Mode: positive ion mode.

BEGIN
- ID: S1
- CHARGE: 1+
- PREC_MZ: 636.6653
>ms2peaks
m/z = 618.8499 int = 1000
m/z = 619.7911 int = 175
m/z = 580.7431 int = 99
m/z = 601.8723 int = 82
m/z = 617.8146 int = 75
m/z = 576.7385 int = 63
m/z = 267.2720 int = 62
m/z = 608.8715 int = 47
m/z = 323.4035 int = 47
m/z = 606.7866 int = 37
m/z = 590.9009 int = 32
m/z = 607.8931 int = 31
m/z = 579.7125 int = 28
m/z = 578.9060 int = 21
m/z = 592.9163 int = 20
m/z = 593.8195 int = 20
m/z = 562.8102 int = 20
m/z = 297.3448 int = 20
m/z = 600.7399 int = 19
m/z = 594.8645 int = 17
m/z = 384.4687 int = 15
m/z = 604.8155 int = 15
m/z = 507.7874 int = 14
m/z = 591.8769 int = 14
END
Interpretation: Ion formula C42H86NO2+; adduct and structure open. A better scan would help confirm this. RT = 4022 s

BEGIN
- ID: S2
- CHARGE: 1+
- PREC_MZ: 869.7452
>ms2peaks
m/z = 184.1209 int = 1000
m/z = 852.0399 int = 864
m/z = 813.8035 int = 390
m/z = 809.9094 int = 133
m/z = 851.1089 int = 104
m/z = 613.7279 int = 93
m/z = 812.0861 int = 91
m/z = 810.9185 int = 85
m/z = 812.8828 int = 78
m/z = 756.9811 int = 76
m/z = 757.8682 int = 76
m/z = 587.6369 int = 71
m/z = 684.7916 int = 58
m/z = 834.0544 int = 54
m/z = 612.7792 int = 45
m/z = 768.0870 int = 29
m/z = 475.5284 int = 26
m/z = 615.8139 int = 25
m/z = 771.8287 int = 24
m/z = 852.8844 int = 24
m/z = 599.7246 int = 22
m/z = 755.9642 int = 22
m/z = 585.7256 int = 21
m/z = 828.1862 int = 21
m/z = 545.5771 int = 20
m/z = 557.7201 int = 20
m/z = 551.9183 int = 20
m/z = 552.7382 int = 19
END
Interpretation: Best ion formula, uncertain: C51H102N2O6P+. A better scan would help confirm this. RT = 4028 s

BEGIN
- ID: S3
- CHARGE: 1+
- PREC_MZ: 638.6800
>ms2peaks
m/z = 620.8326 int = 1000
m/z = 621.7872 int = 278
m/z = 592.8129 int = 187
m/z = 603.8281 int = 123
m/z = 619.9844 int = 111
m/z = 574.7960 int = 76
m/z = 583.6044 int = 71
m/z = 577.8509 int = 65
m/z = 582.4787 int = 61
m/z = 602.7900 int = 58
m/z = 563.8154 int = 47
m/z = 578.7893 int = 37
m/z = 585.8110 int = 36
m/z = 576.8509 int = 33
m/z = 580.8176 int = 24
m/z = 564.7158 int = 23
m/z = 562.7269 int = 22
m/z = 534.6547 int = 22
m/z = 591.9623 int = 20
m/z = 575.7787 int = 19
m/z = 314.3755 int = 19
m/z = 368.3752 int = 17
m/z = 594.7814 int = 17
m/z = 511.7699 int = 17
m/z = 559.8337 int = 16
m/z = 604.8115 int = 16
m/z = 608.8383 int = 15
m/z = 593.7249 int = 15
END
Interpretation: Best ion formula, uncertain: C42H88NO2+. A better scan would help confirm this. RT = 4031 s

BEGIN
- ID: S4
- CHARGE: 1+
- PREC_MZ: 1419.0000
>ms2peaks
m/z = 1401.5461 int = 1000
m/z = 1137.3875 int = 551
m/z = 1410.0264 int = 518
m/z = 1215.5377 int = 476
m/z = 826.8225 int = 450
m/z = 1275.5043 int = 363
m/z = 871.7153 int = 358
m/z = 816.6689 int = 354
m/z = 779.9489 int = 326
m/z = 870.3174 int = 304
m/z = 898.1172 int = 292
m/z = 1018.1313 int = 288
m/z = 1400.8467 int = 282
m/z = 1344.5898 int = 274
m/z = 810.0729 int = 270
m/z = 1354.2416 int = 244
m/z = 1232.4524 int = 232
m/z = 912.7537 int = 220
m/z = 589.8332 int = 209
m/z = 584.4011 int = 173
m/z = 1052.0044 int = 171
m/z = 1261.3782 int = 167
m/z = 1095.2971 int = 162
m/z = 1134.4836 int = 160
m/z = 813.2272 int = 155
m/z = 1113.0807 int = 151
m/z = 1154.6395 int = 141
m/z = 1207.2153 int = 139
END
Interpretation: Best ion formula, uncertain: C77H146NO17P2+. A better scan would help confirm this. Some main peaks are unassigned, so the spectrum may be mixed. RT = 4034 s

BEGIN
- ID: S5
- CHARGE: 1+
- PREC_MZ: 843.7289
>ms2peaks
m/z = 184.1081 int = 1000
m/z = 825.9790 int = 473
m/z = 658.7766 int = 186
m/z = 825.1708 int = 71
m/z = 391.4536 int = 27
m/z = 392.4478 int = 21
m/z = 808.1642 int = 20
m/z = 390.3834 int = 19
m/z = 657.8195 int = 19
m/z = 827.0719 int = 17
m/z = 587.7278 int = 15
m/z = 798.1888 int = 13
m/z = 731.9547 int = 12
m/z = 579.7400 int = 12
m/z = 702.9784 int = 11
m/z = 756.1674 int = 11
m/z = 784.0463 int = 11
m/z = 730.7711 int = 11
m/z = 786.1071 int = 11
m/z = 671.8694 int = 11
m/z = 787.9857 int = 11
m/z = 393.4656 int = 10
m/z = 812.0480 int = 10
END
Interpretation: Best ion formula, uncertain: C49H100N2O6P+. A better scan would help confirm this. RT = 4034 s

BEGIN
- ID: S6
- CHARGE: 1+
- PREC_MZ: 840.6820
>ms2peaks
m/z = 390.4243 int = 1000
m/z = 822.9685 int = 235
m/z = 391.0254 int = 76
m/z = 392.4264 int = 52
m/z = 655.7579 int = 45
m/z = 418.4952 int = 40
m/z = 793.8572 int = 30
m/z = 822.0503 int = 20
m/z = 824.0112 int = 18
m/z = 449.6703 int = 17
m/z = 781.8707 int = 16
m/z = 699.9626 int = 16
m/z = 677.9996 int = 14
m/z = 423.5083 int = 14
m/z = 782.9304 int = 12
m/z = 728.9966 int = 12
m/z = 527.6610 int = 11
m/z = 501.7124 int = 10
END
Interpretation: Ion formula C49H95NO7P+; adduct and structure open. A better scan would help confirm this. RT = 4035 s

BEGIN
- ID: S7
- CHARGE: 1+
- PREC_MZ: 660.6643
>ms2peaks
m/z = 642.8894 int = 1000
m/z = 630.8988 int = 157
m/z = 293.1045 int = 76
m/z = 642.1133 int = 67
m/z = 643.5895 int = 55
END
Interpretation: Ion formula C44H86NO2+; adduct and structure open. A better scan would help confirm this. Some main peaks are unassigned, so the spectrum may be mixed. RT = 4037 s

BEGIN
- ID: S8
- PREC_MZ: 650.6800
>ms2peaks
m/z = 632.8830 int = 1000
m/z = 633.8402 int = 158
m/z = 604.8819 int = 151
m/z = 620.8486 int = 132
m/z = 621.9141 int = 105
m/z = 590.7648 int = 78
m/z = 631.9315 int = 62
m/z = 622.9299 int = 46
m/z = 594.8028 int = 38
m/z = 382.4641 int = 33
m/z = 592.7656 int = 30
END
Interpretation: Best ion formula, uncertain: C43H88NO2+. A better scan would help confirm this. RT = 4038 s

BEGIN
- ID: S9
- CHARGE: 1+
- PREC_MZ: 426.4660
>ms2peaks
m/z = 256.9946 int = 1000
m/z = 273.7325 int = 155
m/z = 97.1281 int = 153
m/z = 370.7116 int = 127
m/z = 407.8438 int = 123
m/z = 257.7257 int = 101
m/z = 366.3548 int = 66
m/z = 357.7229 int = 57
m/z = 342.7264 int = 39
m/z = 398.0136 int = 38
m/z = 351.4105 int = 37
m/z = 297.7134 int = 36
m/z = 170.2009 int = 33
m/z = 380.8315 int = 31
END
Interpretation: Ion formula C28H60NO+; adduct and structure open. A better scan would help confirm this. Some main peaks are unassigned, so the spectrum may be mixed. RT = 4045 s

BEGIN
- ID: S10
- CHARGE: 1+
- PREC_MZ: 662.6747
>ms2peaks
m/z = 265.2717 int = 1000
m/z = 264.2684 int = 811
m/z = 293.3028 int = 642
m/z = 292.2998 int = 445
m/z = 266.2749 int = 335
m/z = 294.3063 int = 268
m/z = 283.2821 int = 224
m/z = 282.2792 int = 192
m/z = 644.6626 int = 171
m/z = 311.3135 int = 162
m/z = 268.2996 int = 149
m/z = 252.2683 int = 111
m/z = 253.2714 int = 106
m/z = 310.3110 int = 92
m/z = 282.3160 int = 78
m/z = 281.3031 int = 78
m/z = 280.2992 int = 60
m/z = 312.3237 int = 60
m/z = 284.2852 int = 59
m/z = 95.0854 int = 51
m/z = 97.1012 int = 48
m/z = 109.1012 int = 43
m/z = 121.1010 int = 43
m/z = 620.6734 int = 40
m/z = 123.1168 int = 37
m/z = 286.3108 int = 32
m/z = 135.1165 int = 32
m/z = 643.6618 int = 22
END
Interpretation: Precursor loses H2O to 644.6626. Fragments with one fitting formula: 95.0854 C7H11+. RT = 4045 s

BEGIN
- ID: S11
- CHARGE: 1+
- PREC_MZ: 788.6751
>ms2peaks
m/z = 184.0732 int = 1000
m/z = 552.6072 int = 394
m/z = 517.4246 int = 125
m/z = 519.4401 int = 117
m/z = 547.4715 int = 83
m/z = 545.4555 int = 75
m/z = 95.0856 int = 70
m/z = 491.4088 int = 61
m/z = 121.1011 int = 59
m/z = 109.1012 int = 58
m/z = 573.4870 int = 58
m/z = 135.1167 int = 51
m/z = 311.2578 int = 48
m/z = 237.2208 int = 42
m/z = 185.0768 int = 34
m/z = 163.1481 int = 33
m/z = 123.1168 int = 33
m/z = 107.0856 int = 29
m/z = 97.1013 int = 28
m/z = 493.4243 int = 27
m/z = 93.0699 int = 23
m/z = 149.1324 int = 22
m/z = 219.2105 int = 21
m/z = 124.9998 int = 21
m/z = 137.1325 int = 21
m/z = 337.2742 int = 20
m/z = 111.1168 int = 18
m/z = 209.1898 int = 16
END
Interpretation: Fragments with one fitting formula: 135.1167 C10H15+, 121.1011 C9H13+, 109.1012 C8H13+, 95.0856 C7H11+. RT = 4051 s

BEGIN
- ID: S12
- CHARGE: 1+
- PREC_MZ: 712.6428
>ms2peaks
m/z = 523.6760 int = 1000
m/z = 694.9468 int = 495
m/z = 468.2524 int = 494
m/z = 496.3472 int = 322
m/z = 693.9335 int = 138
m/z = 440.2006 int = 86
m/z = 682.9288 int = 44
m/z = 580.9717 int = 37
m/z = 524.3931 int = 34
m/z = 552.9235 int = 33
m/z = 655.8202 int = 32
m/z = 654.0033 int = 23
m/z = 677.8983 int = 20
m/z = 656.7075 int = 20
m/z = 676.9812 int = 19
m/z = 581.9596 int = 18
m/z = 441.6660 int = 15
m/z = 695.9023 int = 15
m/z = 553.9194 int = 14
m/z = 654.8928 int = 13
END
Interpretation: Ion formula C43H86NO6+; adduct and structure open. A better scan would help confirm this. Some main peaks are unassigned, so the spectrum may be mixed. RT = 4056 s

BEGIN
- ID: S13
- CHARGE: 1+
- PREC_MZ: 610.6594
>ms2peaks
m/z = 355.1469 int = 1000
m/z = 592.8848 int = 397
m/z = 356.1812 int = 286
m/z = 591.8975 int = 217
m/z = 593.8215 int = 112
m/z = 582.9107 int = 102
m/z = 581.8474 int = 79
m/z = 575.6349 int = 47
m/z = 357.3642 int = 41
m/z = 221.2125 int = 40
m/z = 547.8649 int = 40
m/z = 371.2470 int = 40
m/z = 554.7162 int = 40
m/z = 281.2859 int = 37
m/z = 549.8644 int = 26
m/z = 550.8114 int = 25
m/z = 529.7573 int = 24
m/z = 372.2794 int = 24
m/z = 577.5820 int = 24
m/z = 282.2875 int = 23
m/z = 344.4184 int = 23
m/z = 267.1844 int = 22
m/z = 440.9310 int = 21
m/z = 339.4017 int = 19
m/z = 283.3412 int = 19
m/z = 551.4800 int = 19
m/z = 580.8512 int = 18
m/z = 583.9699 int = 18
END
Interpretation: Reads as siloxane background ion. A better scan would help confirm this. RT = 4057 s

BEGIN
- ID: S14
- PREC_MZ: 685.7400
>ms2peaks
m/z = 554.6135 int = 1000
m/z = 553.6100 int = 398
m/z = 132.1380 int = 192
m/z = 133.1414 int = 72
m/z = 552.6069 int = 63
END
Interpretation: Reads as inorganic or metal-containing ion. A better scan would help confirm this. RT = 4059 s

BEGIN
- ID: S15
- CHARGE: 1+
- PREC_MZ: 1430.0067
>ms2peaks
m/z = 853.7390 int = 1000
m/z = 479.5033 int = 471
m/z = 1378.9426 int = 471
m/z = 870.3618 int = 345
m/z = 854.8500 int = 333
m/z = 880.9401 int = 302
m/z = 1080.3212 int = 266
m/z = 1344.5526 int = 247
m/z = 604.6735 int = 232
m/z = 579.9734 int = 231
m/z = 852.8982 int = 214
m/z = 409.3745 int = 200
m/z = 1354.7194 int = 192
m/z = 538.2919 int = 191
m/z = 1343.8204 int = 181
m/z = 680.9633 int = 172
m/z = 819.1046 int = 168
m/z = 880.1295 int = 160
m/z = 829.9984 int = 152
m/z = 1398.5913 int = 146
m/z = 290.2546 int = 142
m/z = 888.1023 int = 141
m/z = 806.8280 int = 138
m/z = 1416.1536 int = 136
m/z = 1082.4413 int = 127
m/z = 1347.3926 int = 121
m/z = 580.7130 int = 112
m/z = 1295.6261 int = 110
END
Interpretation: Best ion formula, uncertain: C79H147O17P2+. This ion alone may not settle the call. Some main peaks are unassigned, so the spectrum may be mixed. RT = 4065 s

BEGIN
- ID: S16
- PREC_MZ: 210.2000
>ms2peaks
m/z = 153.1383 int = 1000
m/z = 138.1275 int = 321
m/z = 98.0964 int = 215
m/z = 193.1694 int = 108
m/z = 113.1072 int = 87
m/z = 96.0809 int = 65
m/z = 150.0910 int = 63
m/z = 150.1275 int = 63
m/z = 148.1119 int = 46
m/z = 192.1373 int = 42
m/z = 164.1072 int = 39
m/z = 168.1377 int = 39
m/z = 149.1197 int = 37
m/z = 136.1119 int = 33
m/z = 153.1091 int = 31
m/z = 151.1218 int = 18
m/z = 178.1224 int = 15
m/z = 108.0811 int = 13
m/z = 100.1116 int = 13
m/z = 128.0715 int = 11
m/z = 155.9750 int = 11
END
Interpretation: Unknown. RT = 4065 s

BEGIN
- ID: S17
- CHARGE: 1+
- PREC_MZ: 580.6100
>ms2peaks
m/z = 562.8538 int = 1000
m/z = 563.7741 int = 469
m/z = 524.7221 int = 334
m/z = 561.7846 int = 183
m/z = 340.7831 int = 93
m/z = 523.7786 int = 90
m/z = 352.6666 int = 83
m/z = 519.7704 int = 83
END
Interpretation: Reads as inorganic or metal-containing ion. A better scan would help confirm this. RT = 4068 s

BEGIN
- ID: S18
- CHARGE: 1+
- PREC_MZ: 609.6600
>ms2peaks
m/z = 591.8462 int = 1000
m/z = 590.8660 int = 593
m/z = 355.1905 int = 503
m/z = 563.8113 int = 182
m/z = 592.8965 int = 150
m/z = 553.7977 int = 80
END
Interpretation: Reads as inorganic or metal-containing ion. RT = 4068 s

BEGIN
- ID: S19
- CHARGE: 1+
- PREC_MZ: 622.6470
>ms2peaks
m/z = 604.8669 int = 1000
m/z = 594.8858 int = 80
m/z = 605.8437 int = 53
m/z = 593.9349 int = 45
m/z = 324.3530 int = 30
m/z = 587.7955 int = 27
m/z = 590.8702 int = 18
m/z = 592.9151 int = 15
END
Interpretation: Best ion formula, uncertain: C41H84NO2+. A better scan would help confirm this. Some main peaks are unassigned, so the spectrum may be mixed. RT = 4071 s

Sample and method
Source: Homo sapiens
Instrument: LTQ Orbitrap Velos
Preparation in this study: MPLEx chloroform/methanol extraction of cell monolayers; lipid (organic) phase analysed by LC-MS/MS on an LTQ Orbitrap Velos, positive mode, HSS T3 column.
Time: 48 h
Method: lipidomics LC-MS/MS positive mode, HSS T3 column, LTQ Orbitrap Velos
Treatment: icMERS-CoV infection
Material: primary human airway epithelial cells
Title: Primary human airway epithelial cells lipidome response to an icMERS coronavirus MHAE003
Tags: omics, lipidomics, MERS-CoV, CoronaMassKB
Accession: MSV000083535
